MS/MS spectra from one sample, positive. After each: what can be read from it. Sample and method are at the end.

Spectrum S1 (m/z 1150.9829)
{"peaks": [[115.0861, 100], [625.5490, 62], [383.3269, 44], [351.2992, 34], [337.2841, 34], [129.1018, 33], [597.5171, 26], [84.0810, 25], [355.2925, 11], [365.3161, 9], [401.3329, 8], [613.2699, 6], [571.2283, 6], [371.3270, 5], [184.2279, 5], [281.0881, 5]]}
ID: By mass alone: 129.1018 C6H13N2O+, 115.0861 C5H11N2O+, 84.0810 C5H10N+. No confident formula. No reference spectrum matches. RT 1455 s.

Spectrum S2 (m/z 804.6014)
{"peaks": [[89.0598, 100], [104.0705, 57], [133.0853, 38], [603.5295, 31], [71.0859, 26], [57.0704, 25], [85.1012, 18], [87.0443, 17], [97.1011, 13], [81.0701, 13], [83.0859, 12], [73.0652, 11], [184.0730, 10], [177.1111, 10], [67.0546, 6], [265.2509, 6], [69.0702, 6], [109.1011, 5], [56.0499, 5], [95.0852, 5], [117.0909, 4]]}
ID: Ion formula probably C40H86NO14+. Class: Organooxygen compounds. Estimated probability 0.85. RT 1475 s.
Annotated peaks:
- 57.0704: C4H9+
- 67.0546: C5H7+
- 69.0702: C5H9+
- 71.0859: C5H11+
- 73.0652: C4H9O+
- 81.0701: C6H9+
- 83.0859: C6H11+
- 85.1012: C6H13+
- 87.0443: C4H7O2+
- 89.0598: C4H9O2+
- 95.0852: C7H11+
- 97.1011: C7H13+
- 109.1011: C8H13+
- 117.0909: C6H13O2+
- 133.0853: C6H13O3+
- 177.1111: C8H17O4+
- 184.0730: C9H12O4+•

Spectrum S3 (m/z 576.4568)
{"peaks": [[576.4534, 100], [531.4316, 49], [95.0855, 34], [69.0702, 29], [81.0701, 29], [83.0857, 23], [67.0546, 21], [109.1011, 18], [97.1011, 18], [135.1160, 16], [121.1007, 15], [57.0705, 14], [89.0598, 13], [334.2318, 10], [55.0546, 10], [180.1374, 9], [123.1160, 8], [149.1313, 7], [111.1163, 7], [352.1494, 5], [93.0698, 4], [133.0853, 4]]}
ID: By mass alone: 135.1160 C10H15+, 123.1160 C9H15+, 121.1007 C9H13+, 111.1163 C8H15+, 109.1011 C8H13+, 97.1011 C7H13+, 95.0855 C7H11+, 93.0698 C7H9+, 89.0598 C4H9O2+, 83.0857 C6H11+, 81.0701 C6H9+, 69.0702 C5H9+, 67.0546 C5H7+, 55.0546 C4H7+. No confident formula. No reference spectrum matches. RT 1534 s.

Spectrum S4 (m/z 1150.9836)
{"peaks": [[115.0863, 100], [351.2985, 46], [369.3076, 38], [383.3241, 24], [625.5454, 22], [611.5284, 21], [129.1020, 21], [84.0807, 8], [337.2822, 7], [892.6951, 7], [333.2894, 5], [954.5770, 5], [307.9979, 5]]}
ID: By mass alone: 129.1020 C6H13N2O+, 115.0863 C5H11N2O+, 84.0807 C5H10N+. No confident formula. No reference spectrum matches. RT 1537 s.

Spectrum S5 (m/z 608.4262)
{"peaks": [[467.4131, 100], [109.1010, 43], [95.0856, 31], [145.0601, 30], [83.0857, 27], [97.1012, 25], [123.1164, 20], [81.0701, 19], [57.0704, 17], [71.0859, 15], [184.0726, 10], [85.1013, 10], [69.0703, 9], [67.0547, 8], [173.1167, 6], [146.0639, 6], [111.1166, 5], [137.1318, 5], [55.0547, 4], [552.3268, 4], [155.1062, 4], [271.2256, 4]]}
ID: Ion formula C31H63NO8P+; adduct and structure open. Class: Glycerophospholipids. Estimated probability 0.98. RT 1547 s.
Annotated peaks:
- 55.0547: C4H7+
- 57.0704: C4H9+
- 67.0547: C5H7+
- 69.0703: C5H9+
- 71.0859: C5H11+
- 81.0701: C6H9+
- 83.0857: C6H11+
- 85.1013: C6H13+
- 95.0856: C7H11+
- 97.1012: C7H13+
- 109.1010: C8H13+
- 111.1166: C8H15+
- 123.1164: C9H15+
- 137.1318: C10H17+
- 173.1167: C9H17O3+
- 184.0726: C5H15NO4P+

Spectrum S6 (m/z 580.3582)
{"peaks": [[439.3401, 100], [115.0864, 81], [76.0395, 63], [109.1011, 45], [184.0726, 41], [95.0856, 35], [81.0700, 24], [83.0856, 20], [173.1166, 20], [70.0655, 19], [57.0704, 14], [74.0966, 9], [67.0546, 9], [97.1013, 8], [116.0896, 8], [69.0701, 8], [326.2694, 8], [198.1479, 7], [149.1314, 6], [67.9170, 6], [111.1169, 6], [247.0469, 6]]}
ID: Ion formula probably C28H55NO9P+. Estimated probability 0.81. RT 1433 s.
Annotated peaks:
- 57.0704: C4H9+
- 67.0546: C5H7+
- 69.0701: C5H9+
- 70.0655: C4H8N+
- 74.0966: C4H12N+
- 76.0395: C2H6NO2+
- 81.0700: C6H9+
- 83.0856: C6H11+
- 95.0856: C7H11+
- 97.1013: C7H13+
- 109.1011: C8H13+
- 111.1169: C8H15+
- 149.1314: C11H17+
- 173.1166: C9H17O3+
- 184.0726: C5H15NO4P+
- 198.1479: C11H20NO2+
- 326.2694: C19H36NO3+
- 439.3401: C26H47O5+

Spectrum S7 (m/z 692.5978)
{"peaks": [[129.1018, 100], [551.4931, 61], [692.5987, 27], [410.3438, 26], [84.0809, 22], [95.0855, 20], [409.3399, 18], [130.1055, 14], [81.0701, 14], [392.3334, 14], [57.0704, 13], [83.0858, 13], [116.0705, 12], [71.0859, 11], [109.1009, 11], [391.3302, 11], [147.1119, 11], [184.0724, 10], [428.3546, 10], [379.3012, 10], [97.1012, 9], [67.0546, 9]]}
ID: By mass alone: 147.1119 C6H15N2O2+, 129.1018 C6H13N2O+, 116.0705 C5H10NO2+, 109.1009 C8H13+, 97.1012 C7H13+, 95.0855 C7H11+, 84.0809 C5H10N+, 83.0858 C6H11+, 81.0701 C6H9+, 71.0859 C5H11+, 67.0546 C5H7+, 57.0704 C4H9+. No confident formula. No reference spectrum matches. RT 1440 s.

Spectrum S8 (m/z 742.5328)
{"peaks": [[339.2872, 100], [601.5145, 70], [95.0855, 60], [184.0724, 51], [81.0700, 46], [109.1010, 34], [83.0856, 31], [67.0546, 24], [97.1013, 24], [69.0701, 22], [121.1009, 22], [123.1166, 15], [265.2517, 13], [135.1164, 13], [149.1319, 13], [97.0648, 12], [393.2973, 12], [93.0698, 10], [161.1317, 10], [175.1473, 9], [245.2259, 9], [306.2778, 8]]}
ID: Ion formula C41H77NO8P+; adduct and structure open. Class: Glycerophospholipids. Estimated probability 1.00. RT 1507 s.
Annotated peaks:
- 67.0546: C5H7+
- 69.0701: C5H9+
- 81.0700: C6H9+
- 83.0856: C6H11+
- 93.0698: C7H9+
- 95.0855: C7H11+
- 97.0648: C6H9O+
- 97.1013: C7H13+
- 109.1010: C8H13+
- 121.1009: C9H13+
- 123.1166: C9H15+
- 135.1164: C10H15+
- 149.1319: C11H17+
- 161.1317: C12H17+
- 175.1473: C13H19+
- 184.0724: C5H15NO4P+
- 245.2259: C18H29+
- 265.2517: C18H33O+
- 306.2778: C20H36NO+

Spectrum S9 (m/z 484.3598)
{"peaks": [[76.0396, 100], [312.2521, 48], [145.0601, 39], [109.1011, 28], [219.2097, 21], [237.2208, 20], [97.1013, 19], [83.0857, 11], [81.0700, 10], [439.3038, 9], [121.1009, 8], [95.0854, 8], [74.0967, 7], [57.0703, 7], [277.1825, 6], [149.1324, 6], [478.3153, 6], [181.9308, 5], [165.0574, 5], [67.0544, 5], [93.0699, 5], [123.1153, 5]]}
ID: Likely formula C27H49NO6 ([M+H]+, ion C27H50NO6+). Estimated probability 0.75. RT 1541 s.
Annotated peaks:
- 57.0703: C4H9+
- 67.0544: C5H7+
- 74.0967: C4H12N+
- 76.0396: C2H6NO2+
- 81.0700: C6H9+
- 83.0857: C6H11+
- 93.0699: C7H9+
- 95.0854: C7H11+
- 97.1013: C7H13+
- 109.1011: C8H13+
- 121.1009: C9H13+
- 149.1324: C11H17+
- 219.2097: C16H27+
- 237.2208: C16H29O+
- 312.2521: C18H34NO3+
- 439.3038: C25H43O6+ loss of C2H7N

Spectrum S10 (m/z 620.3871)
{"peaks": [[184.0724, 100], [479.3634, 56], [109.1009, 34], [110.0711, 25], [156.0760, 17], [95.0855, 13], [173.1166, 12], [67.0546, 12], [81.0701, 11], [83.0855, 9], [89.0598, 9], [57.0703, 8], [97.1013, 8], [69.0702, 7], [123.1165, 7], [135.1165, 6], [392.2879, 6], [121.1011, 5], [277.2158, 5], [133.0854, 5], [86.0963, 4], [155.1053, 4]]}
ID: Ion formula probably C31H59NO9P+. Estimated probability 0.56. RT 1507 s.
Annotated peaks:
- 57.0703: C4H9+
- 67.0546: C5H7+
- 69.0702: C5H9+
- 81.0701: C6H9+
- 83.0855: C6H11+
- 86.0963: C5H12N+
- 95.0855: C7H11+
- 97.1013: C7H13+
- 109.1009: C8H13+
- 121.1011: C9H13+
- 123.1165: C9H15+
- 135.1165: C10H15+
- 173.1166: C9H17O3+
- 184.0724: C5H15NO4P+
- 277.2158: C18H29O2+
- 479.3634: C29H52O3P+

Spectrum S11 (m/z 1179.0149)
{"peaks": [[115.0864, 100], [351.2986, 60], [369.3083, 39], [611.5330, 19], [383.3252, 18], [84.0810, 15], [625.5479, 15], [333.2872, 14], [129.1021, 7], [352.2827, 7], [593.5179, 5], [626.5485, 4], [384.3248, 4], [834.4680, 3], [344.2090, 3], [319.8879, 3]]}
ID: By mass alone: 129.1021 C6H13N2O+, 115.0864 C5H11N2O+, 84.0810 C5H10N+. No confident formula. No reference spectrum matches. RT 1456 s.

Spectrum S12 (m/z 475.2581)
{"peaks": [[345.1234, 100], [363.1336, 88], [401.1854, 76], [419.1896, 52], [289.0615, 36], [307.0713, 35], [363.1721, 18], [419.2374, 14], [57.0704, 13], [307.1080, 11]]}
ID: Candidate ion formulas, none certain: C27H40O5P+ (score 0.34, explains 69%). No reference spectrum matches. RT 1456 s.

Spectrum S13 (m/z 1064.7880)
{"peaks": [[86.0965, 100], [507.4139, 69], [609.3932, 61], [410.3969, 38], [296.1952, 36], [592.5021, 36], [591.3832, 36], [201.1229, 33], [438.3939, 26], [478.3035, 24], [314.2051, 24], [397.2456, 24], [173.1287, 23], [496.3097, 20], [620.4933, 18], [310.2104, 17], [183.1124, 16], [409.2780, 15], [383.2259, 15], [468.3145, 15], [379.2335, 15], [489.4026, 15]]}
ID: By mass alone: 173.1287 C8H17N2O2+, 86.0965 C5H12N+. No confident formula. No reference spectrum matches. RT 1534 s.

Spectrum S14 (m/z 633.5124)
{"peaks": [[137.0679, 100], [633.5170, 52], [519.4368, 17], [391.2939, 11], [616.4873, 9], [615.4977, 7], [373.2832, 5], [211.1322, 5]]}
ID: Likely formula C36H70N2O5 ([M+Na]+, ion C36H70N2NaO5+). Estimated probability 0.95. RT 1500 s.
Annotated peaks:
- 137.0679: C5H10N2NaO+
- 211.1322: C12H19O3+
- 373.2832: C21H38N2NaO2+
- 391.2939: C21H40N2NaO3+
- 519.4368: C31H60NaO4+
- 633.5170: precursor
Ranked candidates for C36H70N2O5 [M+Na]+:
- CCCCCCCCCCCCCC(CC(=O)NC(CCCN)C(=O)O)OC(=O)CCCCCCCCCCCC(C)C (in silico) (0.07)
- CC(C)CCCCCCCCCCCC(=O)OC(CCCCCCCCCCC(C)C)CC(=O)NC(CCCN)C(=O)O (in silico) (0.06)
- NAOrn 15:0/16:0, CCCCCCCCCCCCCCC(=O)OC(CCCCCCCC)CCCCCCC(=O)NC(CCCN)C(=O)O (0.04)
- not listed (0.83)

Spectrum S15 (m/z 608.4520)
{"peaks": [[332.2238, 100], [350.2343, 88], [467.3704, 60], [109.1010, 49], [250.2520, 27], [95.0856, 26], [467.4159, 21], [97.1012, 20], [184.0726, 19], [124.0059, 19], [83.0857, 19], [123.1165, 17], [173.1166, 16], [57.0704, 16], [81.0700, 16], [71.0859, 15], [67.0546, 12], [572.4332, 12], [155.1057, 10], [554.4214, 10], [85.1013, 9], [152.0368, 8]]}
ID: Likely formula C32H65NO7S ([M+H]+, ion C32H66NO7S+). Estimated probability 0.90. RT 1442 s.
Annotated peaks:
- 57.0704: C4H9+
- 67.0546: C5H7+
- 71.0859: C5H11+
- 81.0700: C6H9+
- 83.0857: C6H11+
- 85.1013: C6H13+
- 95.0856: C7H11+
- 97.1012: C7H13+
- 109.1010: C8H13+
- 123.1165: C9H15+
- 124.0059: C2H6NO3S+
- 152.0368: C4H10NO3S+
- 155.1057: C9H15O2+
- 173.1166: C9H17O3+
- 184.0726: C9H12O4+•
- 250.2520: C17H32N+
- 332.2238: C17H34NO3S+
- 350.2343: C17H36NO4S+
- 554.4214: C32H60NO4S+ loss of 3 H2O
- 572.4332: C32H62NO5S+ loss of 2 H2O
Ranked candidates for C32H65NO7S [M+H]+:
- RIF-1, CC(C)CCCCCCCCCCC(O)C(=O)NC(CS(=O)(=O)O)C(O)CC(O)CCCCCCCCCC(C)C (0.21)
- not listed (0.79)

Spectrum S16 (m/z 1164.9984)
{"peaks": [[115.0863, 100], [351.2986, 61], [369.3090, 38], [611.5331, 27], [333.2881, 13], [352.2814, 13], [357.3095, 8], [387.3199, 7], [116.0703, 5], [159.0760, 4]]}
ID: By mass alone: 116.0703 C5H10NO2+, 115.0863 C5H11N2O+. No confident formula. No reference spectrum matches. RT 1511 s.

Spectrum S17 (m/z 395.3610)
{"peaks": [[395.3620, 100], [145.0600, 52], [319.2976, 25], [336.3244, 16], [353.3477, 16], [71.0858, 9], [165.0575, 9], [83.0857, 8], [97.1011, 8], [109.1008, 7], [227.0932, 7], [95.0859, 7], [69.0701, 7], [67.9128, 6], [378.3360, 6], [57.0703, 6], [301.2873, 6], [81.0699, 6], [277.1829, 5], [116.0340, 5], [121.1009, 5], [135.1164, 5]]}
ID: Ion formula probably C24H47N2O2+. RT 1523 s.

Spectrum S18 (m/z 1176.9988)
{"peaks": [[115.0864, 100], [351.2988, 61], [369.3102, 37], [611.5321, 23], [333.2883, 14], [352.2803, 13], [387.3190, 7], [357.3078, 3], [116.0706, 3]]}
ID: Tentatively 2-[9-[(Z)-hexadec-9-enoyl]oxyheptadecanoylamino]acetic acid, CCCCCCC=CCCCCCCCC(=O)OC(CCCCCCCC)CCCCCCCC(=O)NCC(=O)O or a related isomer (C35H65NO5, [2M+NH4]+). Class: Carboxylic acids and derivatives. Another ion of the same compound would help confirm this. Estimated probability 0.51. RT 1502 s.
Annotated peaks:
- 115.0864: C5H11N2O+
- 333.2883: C21H37N2O+
- 351.2988: C21H39N2O2+
- 352.2803: C16H38N3O5+
- 369.3102: C21H41N2O3+

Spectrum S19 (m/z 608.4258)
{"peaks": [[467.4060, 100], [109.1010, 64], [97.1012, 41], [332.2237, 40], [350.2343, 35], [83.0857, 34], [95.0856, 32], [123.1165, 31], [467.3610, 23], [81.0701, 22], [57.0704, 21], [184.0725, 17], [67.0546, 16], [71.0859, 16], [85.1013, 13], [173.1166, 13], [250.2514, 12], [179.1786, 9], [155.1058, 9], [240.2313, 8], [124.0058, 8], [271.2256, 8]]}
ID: Ion formula C31H63NO8P+; adduct and structure open. Class: Glycerophospholipids. Estimated probability 0.98. RT 1461 s.
Annotated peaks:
- 57.0704: C4H9+
- 67.0546: C5H7+
- 71.0859: C5H11+
- 81.0701: C6H9+
- 83.0857: C6H11+
- 85.1013: C6H13+
- 95.0856: C7H11+
- 97.1012: C7H13+
- 109.1010: C8H13+
- 123.1165: C9H15+
- 155.1058: C9H15O2+
- 173.1166: C9H17O3+
- 179.1786: C13H23+
- 184.0725: C5H15NO4P+
- 240.2313: C15H30NO+
- 271.2256: C16H31O3+
- 467.3610: C27H49NO5+•

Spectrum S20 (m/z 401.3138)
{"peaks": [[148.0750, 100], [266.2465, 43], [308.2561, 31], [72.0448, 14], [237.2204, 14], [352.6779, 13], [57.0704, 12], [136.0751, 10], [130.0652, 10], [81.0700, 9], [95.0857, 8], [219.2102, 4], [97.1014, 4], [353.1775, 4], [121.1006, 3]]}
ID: By mass alone: 136.0751 C8H10NO+, 130.0652 C9H8N+, 95.0857 C7H11+, 81.0700 C6H9+, 72.0448 C3H6NO+, 57.0704 C4H9+. No confident formula. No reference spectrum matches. RT 1486 s.

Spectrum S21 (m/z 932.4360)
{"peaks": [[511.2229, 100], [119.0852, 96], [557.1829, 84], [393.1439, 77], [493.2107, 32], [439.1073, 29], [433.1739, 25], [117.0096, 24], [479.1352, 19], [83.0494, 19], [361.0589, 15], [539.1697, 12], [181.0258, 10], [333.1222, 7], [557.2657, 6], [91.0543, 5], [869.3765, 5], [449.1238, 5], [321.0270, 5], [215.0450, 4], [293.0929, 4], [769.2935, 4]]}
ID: By mass alone: 119.0852 C9H11+, 91.0543 C7H7+, 83.0494 C5H7O+. No confident formula. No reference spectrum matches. RT 1509 s.

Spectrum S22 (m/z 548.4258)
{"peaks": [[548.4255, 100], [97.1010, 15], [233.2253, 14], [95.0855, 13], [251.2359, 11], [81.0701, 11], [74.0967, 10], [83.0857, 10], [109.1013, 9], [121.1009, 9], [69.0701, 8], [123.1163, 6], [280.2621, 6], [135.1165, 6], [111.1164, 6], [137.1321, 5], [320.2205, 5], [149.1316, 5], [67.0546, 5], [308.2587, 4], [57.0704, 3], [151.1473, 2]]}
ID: Likely formula C31H59NO5 ([M+Na]+, ion C31H59NNaO5+). Class: Carboxylic acids and derivatives. Another ion of the same compound would help confirm this. Estimated probability 0.89. RT 1510 s.
Annotated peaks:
- 57.0704: C4H9+
- 67.0546: C5H7+
- 69.0701: C5H9+
- 74.0967: C4H12N+
- 81.0701: C6H9+
- 83.0857: C6H11+
- 95.0855: C7H11+
- 97.1010: C7H13+
- 109.1013: C8H13+
- 111.1164: C8H15+
- 121.1009: C9H13+
- 123.1163: C9H15+
- 135.1165: C10H15+
- 137.1321: C10H17+
- 149.1316: C11H17+
- 151.1473: C11H19+
- 233.2253: C17H29+
- 251.2359: C17H31O+
- 280.2621: C18H34NO+
- 308.2587: C19H34NO2+
- 548.4255: precursor

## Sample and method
Organism: Maribacter dokdonensis
MS platform: Q Exactive Plus
Preparation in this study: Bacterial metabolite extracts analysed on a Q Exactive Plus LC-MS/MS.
Setting: Wadden Sea isolate
Material: bacterial metabolite extract
Study: microbeMASST submission MPI Bremen
